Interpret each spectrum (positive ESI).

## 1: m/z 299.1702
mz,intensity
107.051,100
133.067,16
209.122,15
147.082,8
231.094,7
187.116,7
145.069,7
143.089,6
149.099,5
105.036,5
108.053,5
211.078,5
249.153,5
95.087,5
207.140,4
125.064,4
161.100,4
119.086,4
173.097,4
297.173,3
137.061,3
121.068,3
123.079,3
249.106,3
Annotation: Candidate ion formulas, none certain: C16H27O3S+ (81% of fragment height). RT 218 s.

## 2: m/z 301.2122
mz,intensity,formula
187.108,100,C11H16NaO+
213.124,20,C13H18NaO+ (loss of C5H12O)
188.113,13,
301.213,9,C18H30NaO2+ (precursor)
129.069,8,
215.021,8,
157.063,8,C9H10NaO+
159.078,8,C9H12NaO+
173.092,7,
171.076,7,
199.109,6,C12H16NaO+
275.148,6,
95.084,6,
159.115,6,
105.031,5,C5H6NaO+
201.126,5,C12H18NaO+
131.083,4,
Annotation: Best ion formula, uncertain: C18H30NaO2+. Another ion of the same compound would help confirm this. RT 386 s.

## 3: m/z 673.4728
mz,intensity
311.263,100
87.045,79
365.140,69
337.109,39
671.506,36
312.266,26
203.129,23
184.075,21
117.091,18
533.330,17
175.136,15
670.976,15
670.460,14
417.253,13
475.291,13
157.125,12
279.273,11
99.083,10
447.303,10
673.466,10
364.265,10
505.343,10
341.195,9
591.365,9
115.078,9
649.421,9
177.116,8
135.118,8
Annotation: Small ions: 135.118 C10H15+, 87.045 C4H7O2+. RT 553 s.

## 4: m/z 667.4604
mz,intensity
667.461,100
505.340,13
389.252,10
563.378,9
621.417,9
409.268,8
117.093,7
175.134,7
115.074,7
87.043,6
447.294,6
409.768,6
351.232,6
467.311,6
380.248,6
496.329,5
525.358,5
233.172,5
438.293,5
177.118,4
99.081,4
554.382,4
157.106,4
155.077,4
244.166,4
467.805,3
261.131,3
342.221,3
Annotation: Mass differences fit C2H6O to 621.417. Small ions: 117.093 C6H13O2+, 87.043 C4H7O2+. RT 688 s.

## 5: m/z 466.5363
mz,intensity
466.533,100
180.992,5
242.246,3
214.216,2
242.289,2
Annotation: Best ion formula, uncertain: C32H68N+. A better scan would help confirm this. RT 721 s.

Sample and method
Sample origin: Homo sapiens
Mass spectrometer: maXis
Preparation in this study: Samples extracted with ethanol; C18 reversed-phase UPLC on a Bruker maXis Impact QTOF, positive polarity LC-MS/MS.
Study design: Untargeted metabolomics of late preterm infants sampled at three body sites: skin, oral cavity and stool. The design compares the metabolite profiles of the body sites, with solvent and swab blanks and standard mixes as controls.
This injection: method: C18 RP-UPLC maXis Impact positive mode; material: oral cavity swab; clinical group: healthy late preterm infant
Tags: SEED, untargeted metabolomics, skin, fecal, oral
